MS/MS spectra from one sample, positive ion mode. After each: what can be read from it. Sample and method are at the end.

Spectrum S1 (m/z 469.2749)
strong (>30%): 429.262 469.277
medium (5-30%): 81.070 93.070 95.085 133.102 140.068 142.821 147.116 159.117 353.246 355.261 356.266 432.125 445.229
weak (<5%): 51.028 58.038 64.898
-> Fragments with one fitting formula: 159.117 C12H15+, 147.116 C11H15+, 133.102 C10H13+, 95.085 C7H11+, 93.070 C7H9+, 81.070 C6H9+. Formula: undetermined. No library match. RT 4.9 min.

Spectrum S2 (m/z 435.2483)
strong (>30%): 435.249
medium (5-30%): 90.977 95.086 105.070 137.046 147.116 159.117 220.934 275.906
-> Fragments with one fitting formula: 159.117 C12H15+, 105.070 C8H9+, 95.086 C7H11+. Formula: undetermined. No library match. RT 5.2 min.

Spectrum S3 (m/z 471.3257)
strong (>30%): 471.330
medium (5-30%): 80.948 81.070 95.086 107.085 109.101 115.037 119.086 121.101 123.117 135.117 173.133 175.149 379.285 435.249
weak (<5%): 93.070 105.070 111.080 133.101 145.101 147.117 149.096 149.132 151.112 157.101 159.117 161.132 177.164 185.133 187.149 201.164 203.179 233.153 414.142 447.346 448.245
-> Fragments with one fitting formula: 173.133 C13H17+, 161.132 C12H17+, 159.117 C12H15+, 157.101 C12H13+, 149.132 C11H17+, 147.117 C11H15+, 145.101 C11H13+, 135.117 C10H15+, 133.101 C10H13+, 123.117 C9H15+, 121.101 C9H13+, 119.086 C9H11+, 109.101 C8H13+, 107.085 C8H11+, 105.070 C8H9+, 95.086 C7H11+, 93.070 C7H9+, 81.070 C6H9+. Formula: undetermined. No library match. RT 5.4 min.

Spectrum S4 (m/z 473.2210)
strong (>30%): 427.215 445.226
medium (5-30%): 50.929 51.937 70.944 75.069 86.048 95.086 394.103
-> Precursor loses CO to 445.226, CH2O2 to 427.215. Fragments with one fitting formula: 95.086 C7H11+. Ranked ion formulas (unconfirmed): C24H33N4O4S+ (63% of fragment height). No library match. RT 5.5 min.

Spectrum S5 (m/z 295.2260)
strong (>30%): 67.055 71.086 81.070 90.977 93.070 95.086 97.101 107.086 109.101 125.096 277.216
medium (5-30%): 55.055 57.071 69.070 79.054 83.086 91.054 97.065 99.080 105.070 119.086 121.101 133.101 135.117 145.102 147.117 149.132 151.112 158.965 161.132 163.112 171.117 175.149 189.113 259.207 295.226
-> Ion C18H31O3+, likely [M+H]+ of C18H30O3; structure open. RT 5.6 min.
Peak assignments: 295.226 C18H31O3+ precursor | 277.216 C18H29O2+ | 259.207 C18H27O+ | 175.149 C13H19+ | 163.112 C11H15O+ | 161.132 C12H17+ | 151.112 C10H15O+ | 149.132 C11H17+ | 147.117 C11H15+ | 145.102 C11H13+ | 135.117 C10H15+ | 133.101 C10H13+ | 125.096 C8H13O+ | 121.101 C9H13+ | 119.086 C9H11+ | 109.101 C8H13+ | 107.086 C8H11+ | 105.070 C8H9+ | 99.080 C6H11O+ | 97.101 C7H13+ | 97.065 C6H9O+ | 95.086 C7H11+ | 93.070 C7H9+ | 91.054 C7H7+ | 83.086 C6H11+ | 81.070 C6H9+ | 79.054 C6H7+ | 71.086 C5H11+ | 69.070 C5H9+ | 67.055 C5H7+ | 57.071 C4H9+ | 55.055 C4H7+

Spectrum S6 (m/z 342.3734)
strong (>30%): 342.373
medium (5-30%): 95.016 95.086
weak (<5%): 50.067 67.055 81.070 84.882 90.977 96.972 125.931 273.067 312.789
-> Fragments with one fitting formula: 95.086 C7H11+, 81.070 C6H9+, 67.055 C5H7+. Formula: undetermined. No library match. RT 5.6 min.

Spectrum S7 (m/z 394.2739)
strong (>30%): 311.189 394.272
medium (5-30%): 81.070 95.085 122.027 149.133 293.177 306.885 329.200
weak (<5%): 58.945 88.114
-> Tentative composition C26H36NO2+. RT 6.4 min.
Peak assignments: 394.272 C26H36NO2+ precursor | 311.189 C20H25NO2+• | 293.177 C20H23NO+• | 149.133 C11H17+ | 95.085 C7H11+ | 81.070 C6H9+
Structure candidates, most likely first: CC(C)(C)CC1(N)CCC(Oc2ccc3c(c2)CCC(c2ccccc2)O3)CC1 as [M+H]+ 10% | Dysolenticin J, CC1(C)C(O)CCC2(C)C3CCC4(C)C(C5=CC(=O)NC5=O)CCC4(C)C3=CCC12 as [M+H-H2O]+ 6% | not listed 84%

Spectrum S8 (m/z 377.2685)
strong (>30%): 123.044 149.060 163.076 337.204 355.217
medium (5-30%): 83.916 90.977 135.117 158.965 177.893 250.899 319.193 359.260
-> Tentatively 9'-Carboxy-gamma-chromanol, Cc1c(O)cc2c(c1C)OC(C)(CCCC(C)CCCC(C)C(=O)O)CC2 (C23H36O4, [M+H]+). A better scan would help confirm this. RT 6.6 min.
Peak assignments: 359.260 C23H35O3+ | 163.076 C10H11O2+ | 149.060 C9H9O2+ | 135.117 C10H15+ | 123.044 C7H7O2+
Structure candidates for C23H36O4 [M+H]+, most likely first: 9'-Carboxy-gamma-chromanol, Cc1c(O)cc2c(c1C)OC(C)(CCCC(C)CCCC(C)C(=O)O)CC2 63% | not listed 37%

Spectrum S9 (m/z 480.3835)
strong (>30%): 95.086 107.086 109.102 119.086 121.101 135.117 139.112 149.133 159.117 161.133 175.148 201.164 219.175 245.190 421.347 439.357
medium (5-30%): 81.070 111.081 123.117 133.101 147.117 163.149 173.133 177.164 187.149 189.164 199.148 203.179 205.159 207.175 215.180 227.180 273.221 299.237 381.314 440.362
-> Tentative composition C32H50NO2+. RT 7.2 min.
Peak assignments: 439.357 C30H47O2+ | 421.347 C30H45O+ | 381.314 C27H41O+ | 299.237 C21H31O+ | 273.221 C19H29O+ | 245.190 C17H25O+ | 227.180 C17H23+ | 219.175 C15H23O+ | 215.180 C16H23+ | 207.175 C14H23O+ | 205.159 C14H21O+ | 203.179 C15H23+ | 201.164 C15H21+ | 199.148 C15H19+ | 189.164 C14H21+ | 187.149 C14H19+ | 177.164 C13H21+ | 175.148 C13H19+ | 173.133 C13H17+ | 163.149 C12H19+ | 161.133 C12H17+ | 159.117 C12H15+ | 149.133 C11H17+ | 147.117 C11H15+ | 139.112 C9H15O+ | 135.117 C10H15+ | 133.101 C10H13+ | 123.117 C9H15+ | 121.101 C9H13+ | 119.086 C9H11+ | 111.081 C7H11O+ | 109.102 C8H13+ | 107.086 C8H11+ | 95.086 C7H11+ | 81.070 C6H9+

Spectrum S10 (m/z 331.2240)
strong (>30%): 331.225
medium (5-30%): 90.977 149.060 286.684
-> Tentative composition C19H32NaO3+. This ion alone may not settle the call. RT 7.5 min.
Peak assignments: 331.225 C19H32NaO3+ precursor | 149.060 C9H9O2+

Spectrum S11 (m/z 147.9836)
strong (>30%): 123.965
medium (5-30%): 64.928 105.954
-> Reads as inorganic or metal-containing ion. RT 7.6 min.

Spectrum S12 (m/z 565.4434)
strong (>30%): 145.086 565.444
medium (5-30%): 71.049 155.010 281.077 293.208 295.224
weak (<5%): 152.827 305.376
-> Tentative composition C30H63NO6P+. What was isolated is the M+1 isotope of that ion. RT 7.9 min.
